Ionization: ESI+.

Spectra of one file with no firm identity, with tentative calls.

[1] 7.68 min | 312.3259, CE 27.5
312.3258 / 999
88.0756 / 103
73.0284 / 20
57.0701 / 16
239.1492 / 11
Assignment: C20H42NO+; most likely C20H41NO as [M+H]+. No structure assigned.
Peak assignments: 312.3258: C20H42NO+ (precursor); 88.0756: C4H10NO+; 57.0701: C4H9+
Structure candidates for C20H41NO [M+H]+, most likely first: 4-hexadecylmorpholine, CCCCCCCCCCCCCCCCN1CCOCC1 (0.17); something else (0.83)

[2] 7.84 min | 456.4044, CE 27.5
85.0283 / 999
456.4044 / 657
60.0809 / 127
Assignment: The ion is C27H54NO4+.
Peak assignments: 456.4044: C27H54NO4+ (precursor); 85.0283: C4H5O2+; 60.0809: C3H10N+

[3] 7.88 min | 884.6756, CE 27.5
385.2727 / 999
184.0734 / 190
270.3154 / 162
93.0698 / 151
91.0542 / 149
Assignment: Best ion formula, uncertain: C57H90NO6+.
Peak assignments: 385.2727: C25H37O3+; 270.3154: C18H40N+; 93.0698: C7H9+; 91.0542: C7H7+

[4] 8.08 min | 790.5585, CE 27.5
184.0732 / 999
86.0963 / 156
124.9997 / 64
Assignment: Tentatively the lipid PC 34:2;O2 (C42H80NO10P, [M+H]+).
Peak assignments: 124.9997: C2H6O4P+; 86.0963: C5H12N+

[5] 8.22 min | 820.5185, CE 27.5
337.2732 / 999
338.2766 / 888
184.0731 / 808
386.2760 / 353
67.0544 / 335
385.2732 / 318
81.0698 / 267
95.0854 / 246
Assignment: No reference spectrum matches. Formula: undetermined. Fragments with one fitting formula: 95.0854 C7H11+, 81.0698 C6H9+, 67.0544 C5H7+.

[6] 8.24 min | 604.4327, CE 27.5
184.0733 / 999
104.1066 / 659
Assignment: C32H63NO7P+; most likely C32H62NO7P as [M+H]+. No structure assigned.
Peak assignments: 104.1066: C5H14NO+

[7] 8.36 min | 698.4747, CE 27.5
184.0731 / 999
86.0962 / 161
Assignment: Tentatively the lipid PC 30:4 (C38H68NO8P, [M+H]+).
Peak assignments: 86.0962: C5H12N+

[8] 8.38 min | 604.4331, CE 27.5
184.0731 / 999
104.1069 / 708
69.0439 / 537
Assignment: Likely the lipid PC O-24:2 (C32H62NO7P, [M+H]+).
Peak assignments: 104.1069: C5H14NO+

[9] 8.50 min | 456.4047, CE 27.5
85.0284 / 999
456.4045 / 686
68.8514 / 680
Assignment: The ion is C27H54NO4+. This scan alone may not settle the call.
Peak assignments: 456.4045: C27H54NO4+ (precursor); 85.0284: C4H5O2+

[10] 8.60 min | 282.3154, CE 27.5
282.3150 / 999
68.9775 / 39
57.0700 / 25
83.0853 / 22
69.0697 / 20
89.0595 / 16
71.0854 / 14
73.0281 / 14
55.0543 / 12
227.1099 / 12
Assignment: The ion is C19H40N+.
Peak assignments: 282.3150: C19H40N+ (precursor); 83.0853: C6H11+; 71.0854: C5H11+; 69.0697: C5H9+; 57.0700: C4H9+; 55.0543: C4H7+

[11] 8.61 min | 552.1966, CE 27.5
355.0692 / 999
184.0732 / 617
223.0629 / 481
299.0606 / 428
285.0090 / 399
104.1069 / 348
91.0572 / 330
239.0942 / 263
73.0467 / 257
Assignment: Likely siloxane background ion.

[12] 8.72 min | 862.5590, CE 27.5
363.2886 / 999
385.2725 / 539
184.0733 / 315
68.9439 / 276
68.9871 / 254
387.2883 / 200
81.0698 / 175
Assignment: C48H81NO10P+; most likely C48H80NO10P as [M+H]+. No structure assigned. Likely class: Glycerophospholipids.
Peak assignments: 387.2883: C25H39O3+; 385.2725: C25H37O3+; 363.2886: C23H39O3+; 81.0698: C6H9+

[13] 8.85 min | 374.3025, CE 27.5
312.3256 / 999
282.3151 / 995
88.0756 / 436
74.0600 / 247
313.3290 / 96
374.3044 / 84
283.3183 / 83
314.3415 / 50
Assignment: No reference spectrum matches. Formula: undetermined. Fragments with one fitting formula: 88.0756 C4H10NO+, 74.0600 C3H8NO+.

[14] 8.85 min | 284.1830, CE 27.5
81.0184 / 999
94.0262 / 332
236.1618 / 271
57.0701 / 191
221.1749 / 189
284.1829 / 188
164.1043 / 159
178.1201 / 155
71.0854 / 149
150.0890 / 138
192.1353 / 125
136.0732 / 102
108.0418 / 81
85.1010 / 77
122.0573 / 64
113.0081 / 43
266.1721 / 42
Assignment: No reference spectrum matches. Candidate ion formulas, none certain: C13H27NNaO4+, score 0.36. Fragments with one fitting formula: 85.1010 C6H13+, 71.0854 C5H11+, 57.0701 C4H9+.

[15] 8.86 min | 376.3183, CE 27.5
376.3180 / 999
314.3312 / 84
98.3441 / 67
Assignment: The ion is C22H43NNaO2+. Another ion of the same compound would help confirm this.

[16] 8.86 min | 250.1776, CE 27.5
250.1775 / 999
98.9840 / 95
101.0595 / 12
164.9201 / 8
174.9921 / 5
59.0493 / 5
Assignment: The ion is C13H25NNaO2+. Another ion of the same compound would help confirm this.

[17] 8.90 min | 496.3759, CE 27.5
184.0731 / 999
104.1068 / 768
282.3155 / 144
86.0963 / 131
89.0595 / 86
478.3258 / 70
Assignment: Likely the lipid LPC O-17:0 (C25H54NO6P, [M+H]+).
Peak assignments: 282.3155: C19H40N+; 104.1068: C5H14NO+; 86.0963: C5H12N+

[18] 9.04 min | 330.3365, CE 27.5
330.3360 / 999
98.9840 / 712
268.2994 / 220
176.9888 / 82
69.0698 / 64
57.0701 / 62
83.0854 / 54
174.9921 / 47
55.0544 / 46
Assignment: Best ion formula, uncertain: C20H44NO2+.

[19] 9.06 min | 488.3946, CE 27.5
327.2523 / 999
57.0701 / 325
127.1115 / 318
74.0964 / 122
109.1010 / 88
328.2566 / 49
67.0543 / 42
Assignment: Best ion formula, uncertain: C27H54NO6+.
Peak assignments: 327.2523: C19H35O4+; 127.1115: C8H15O+; 109.1010: C8H13+; 67.0543: C5H7+; 57.0701: C4H9+

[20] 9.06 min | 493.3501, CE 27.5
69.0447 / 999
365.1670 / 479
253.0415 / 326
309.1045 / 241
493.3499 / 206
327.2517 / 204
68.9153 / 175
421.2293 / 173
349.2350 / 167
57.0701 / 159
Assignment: The ion is C27H50NaO6+. Another ion of the same compound would help confirm this.

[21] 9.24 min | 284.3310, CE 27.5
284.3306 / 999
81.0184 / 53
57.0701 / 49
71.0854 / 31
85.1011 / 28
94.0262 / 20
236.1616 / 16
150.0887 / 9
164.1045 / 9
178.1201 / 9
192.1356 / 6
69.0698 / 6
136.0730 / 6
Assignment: Best ion formula, uncertain: C19H42N+.

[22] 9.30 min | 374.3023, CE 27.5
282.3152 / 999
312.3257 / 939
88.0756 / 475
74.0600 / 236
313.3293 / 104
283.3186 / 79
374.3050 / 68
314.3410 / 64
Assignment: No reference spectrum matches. Formula: undetermined. Fragments with one fitting formula: 88.0756 C4H10NO+, 74.0600 C3H8NO+.

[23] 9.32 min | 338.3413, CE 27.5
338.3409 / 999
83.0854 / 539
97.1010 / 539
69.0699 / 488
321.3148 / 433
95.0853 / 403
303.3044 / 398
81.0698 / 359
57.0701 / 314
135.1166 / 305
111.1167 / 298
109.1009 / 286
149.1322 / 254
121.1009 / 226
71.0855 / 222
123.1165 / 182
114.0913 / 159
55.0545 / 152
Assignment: C22H44NO+; most likely C22H43NO as [M+H]+. No structure assigned.
Peak assignments: 338.3409: C22H44NO+ (precursor); 321.3148: C22H41O+; 303.3044: C22H39+; 149.1322: C11H17+; 135.1166: C10H15+; 114.0913: C6H12NO+; 111.1167: C8H15+; 109.1009: C8H13+; 97.1010: C7H13+; 95.0853: C7H11+; 83.0854: C6H11+; 81.0698: C6H9+; 71.0855: C5H11+; 69.0699: C5H9+; 57.0701: C4H9+; 55.0545: C4H7+

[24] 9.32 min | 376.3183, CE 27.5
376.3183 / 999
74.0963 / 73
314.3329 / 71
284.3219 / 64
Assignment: The ion is C22H43NNaO2+. Another ion of the same compound would help confirm this.

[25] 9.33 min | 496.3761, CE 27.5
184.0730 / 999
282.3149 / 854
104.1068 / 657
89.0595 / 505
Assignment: Tentatively 1-O-hexadecyl-2-C-methyl-3-phosphatidylcholine, CCCCCCCCCCCCCCCCOCC(C)(O)COP(=O)([O-])OCC[N+](C)(C)C or a related isomer (C25H54NO6P, [M+H]+).
Peak assignments: 282.3149: C19H40N+; 104.1068: C5H14NO+
Structure candidates for C25H54NO6P [M+H]+, most likely first: 1-O-hexadecyl-2-C-methyl-3-phosphatidylcholine, CCCCCCCCCCCCCCCCOCC(C)(O)COP(=O)([O-])OCC[N+](C)(C)C (0.12); something else (0.88)
